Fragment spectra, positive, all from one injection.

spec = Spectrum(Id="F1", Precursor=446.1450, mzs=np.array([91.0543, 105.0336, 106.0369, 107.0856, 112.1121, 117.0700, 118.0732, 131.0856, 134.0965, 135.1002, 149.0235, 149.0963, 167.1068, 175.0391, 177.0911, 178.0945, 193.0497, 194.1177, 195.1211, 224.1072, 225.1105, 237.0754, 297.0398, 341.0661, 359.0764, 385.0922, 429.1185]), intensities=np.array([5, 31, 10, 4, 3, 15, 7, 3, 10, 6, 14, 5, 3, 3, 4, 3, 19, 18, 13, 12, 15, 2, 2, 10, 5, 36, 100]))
Ion C22H24NO9+, likely [M+NH4]+ of C22H20O9; structure open. Class: Carboxylic acids and derivatives. This scan alone may not settle the call. Confidence 0.92. tR 582 s.
Candidates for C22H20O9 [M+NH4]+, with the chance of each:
- O=C1OCCOCCOC(=O)c2ccc(cc2)C(=O)OCCOC(=O)c2ccc1cc2 (23%)
- O=C1OCCOCCOC(=O)c2cccc(c2)C(=O)OCCOC(=O)c2cccc1c2 (11%)
- O=C1OCCOCCOC(=O)c2ccccc2C(=O)OCCOC(=O)c2ccccc21 (8%)
- other (58%)
Peak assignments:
- 91.0543: C7H7+
- 105.0336: C7H5O+
- 117.0700: C9H9+
- 149.0235: C8H5O3+
- 149.0963: C10H13O+
- 177.0911: C11H13O2+
- 193.0497: C10H9O4+
- 194.1177: C11H16NO2+
- 224.1072: C15H14NO+
- 341.0661: C18H13O7+
- 359.0764: C18H15O8+
- 385.0922: C20H17O8+
- 429.1185: C22H21O9+

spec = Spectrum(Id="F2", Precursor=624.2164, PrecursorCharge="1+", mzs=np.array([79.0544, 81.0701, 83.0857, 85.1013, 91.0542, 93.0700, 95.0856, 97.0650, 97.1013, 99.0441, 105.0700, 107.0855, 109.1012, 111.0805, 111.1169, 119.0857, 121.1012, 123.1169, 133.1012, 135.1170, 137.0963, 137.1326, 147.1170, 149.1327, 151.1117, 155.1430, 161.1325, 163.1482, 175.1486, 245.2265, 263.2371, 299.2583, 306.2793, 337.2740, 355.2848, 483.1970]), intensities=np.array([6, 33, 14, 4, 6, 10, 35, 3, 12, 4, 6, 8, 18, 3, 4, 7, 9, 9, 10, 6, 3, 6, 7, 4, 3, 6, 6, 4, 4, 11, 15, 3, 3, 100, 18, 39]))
Mass differences fit C2H8NO4P to 483.1970. Fragments with one fitting formula: 161.1325 C12H17+, 155.1430 C10H19O+, 147.1170 C11H15+, 137.1326 C10H17+, 135.1170 C10H15+, 133.1012 C10H13+, 123.1169 C9H15+, 121.1012 C9H13+, 119.0857 C9H11+, 109.1012 C8H13+, 107.0855 C8H11+, 105.0700 C8H9+, 97.1013 C7H13+, 95.0856 C7H11+, 93.0700 C7H9+, 91.0542 C7H7+, 83.0857 C6H11+, 81.0701 C6H9+, 79.0544 C6H7+. Candidate ion formulas, none certain: C25H38NO17+ (95% of fragment height). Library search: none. tR 590 s.

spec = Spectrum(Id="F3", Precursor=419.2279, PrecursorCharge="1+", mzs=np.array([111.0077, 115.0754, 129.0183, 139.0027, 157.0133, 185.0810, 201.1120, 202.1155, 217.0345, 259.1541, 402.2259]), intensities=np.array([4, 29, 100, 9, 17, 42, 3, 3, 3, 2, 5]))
[M+H]+ of C20H34O9; a weak lead is CCCCOC(=O)COC(=O)CC(O)(CC(=O)OCCCC)C(=O)OCCCC or something close to it. Class: Carboxylic acids and derivatives. Confidence 0.51. tR 597 s.
Peak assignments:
- 115.0754: C6H11O2+
- 129.0183: C5H5O4+
- 157.0133: C6H5O5+
- 185.0810: C9H13O4+

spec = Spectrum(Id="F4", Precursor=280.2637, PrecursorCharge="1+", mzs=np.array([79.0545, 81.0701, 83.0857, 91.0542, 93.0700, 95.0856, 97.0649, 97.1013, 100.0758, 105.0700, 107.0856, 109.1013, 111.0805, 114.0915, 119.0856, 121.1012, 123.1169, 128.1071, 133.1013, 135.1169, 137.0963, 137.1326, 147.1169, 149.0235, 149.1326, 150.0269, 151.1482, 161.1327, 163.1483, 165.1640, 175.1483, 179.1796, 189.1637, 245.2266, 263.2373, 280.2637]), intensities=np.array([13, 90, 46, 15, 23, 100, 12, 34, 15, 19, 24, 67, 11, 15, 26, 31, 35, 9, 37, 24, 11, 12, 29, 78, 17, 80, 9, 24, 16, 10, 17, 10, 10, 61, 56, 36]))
A weak lead: FA 18:2 amide, C18H33NO, [M+H]+. Confidence 0.60. tR 612 s.
Peak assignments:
- 79.0545: C6H7+
- 81.0701: C6H9+
- 83.0857: C6H11+
- 91.0542: C7H7+
- 93.0700: C7H9+
- 95.0856: C7H11+
- 97.0649: C6H9O+
- 97.1013: C7H13+
- 100.0758: C5H10NO+
- 105.0700: C8H9+
- 107.0856: C8H11+
- 109.1013: C8H13+
- 111.0805: C7H11O+
- 114.0915: C6H12NO+
- 119.0856: C9H11+
- 121.1012: C9H13+
- 123.1169: C9H15+
- 128.1071: C7H14NO+
- 133.1013: C10H13+
- 135.1169: C10H15+
- 137.0963: C9H13O+
- 137.1326: C10H17+
- 147.1169: C11H15+
- 149.1326: C11H17+
- 151.1482: C11H19+
- 163.1483: C12H19+
- 165.1640: C12H21+
- 179.1796: C13H23+
- 245.2266: C18H29+
- 263.2373: C18H31O+
- 280.2637: C18H34NO+ (precursor)

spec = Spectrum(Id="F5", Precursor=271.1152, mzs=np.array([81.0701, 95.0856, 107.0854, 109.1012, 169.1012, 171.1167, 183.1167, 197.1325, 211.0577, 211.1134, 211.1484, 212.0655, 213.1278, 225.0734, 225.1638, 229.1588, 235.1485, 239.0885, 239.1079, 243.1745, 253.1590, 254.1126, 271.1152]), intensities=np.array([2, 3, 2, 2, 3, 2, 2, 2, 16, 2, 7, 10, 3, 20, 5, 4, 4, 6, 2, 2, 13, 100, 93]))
Mass differences fit C2H6O to 225.0734. Candidate ion formulas, none certain: C17H19OS+ (78% of fragment height). Assuming C17H19OS+: peaks explained: 239.0885 C16H15S+, 225.0734 C15H13S+, 211.1484 C16H19+, 211.0577 C14H11S+. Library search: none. tR 613 s.

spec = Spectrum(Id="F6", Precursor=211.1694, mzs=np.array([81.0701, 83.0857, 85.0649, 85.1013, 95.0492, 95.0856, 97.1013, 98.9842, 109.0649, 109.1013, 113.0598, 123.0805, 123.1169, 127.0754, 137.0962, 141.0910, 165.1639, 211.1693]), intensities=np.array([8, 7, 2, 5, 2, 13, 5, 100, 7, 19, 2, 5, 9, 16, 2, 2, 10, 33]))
Ion C13H23O2+, likely [M+H]+ of C13H22O2; structure open. Much of the strong signal is not assigned to this ion. tR 617 s.

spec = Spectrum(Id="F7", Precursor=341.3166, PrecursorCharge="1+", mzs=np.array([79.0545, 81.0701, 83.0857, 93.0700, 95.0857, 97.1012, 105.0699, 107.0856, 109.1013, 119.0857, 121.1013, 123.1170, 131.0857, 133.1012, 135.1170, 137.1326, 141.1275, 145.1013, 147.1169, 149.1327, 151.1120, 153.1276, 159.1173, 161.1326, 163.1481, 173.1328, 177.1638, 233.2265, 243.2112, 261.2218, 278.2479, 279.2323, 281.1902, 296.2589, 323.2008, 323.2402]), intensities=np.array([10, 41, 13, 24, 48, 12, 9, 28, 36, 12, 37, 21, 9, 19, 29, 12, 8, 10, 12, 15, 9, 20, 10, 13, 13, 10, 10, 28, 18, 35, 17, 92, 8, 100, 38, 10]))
Ion formula probably C20H41N2O2+. This ion alone may not settle the call. Confidence 0.90. tR 624 s.
Peak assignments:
- 79.0545: C6H7+
- 81.0701: C6H9+
- 83.0857: C6H11+
- 93.0700: C7H9+
- 95.0857: C7H11+
- 97.1012: C7H13+
- 105.0699: C8H9+
- 107.0856: C8H11+
- 109.1013: C8H13+
- 119.0857: C9H11+
- 121.1013: C9H13+
- 123.1170: C9H15+
- 131.0857: C10H11+
- 133.1012: C10H13+
- 135.1170: C10H15+
- 137.1326: C10H17+
- 141.1275: C9H17O+
- 145.1013: C11H13+
- 147.1169: C11H15+
- 149.1327: C11H17+
- 151.1120: C10H15O+
- 153.1276: C10H17O+
- 159.1173: C12H15+
- 161.1326: C12H17+
- 163.1481: C12H19+
- 173.1328: C13H17+
- 177.1638: C13H21+
- 233.2265: C17H29+
- 278.2479: C18H32NO+
- 296.2589: C18H34NO2+

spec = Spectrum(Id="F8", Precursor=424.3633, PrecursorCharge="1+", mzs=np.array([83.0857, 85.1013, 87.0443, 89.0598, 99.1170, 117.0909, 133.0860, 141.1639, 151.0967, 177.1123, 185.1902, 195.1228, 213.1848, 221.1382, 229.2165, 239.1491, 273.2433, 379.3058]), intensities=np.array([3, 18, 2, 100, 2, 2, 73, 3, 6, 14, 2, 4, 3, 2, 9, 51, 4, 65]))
[M+NH4]+ of C22H46O6; a weak lead is Laureth-5, CCCCCCCCCCCCOCCOCCOCCOCCOCCO or something close to it. Class: Organooxygen compounds. Confidence 0.69. tR 626 s.
Candidates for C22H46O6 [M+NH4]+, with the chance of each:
- Laureth-5, CCCCCCCCCCCCOCCOCCOCCOCCOCCO (69%)
- CCCCCCCC(C)CCCOCCOCCOCCOCCOCCO (3%)
- CCCCCCCCC(C)CCOCCOCCOCCOCCOCCO (3%)
- other (25%)
Peak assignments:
- 85.1013: C6H13+
- 151.0967: C6H15O4+
- 195.1228: C8H19O5+
- 229.2165: C14H29O2+
- 239.1491: C10H23O6+
- 379.3058: C20H43O6+

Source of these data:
Source given for the study: environmental samples
MS platform: Q Exactive
Study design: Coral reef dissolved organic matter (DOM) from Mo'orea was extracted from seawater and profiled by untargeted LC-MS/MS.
Setting: coral reef, Mo'orea
Method: Q Exactive LC-MS/MS, PPL extract
Material: seawater DOM (PPL extract)
Study: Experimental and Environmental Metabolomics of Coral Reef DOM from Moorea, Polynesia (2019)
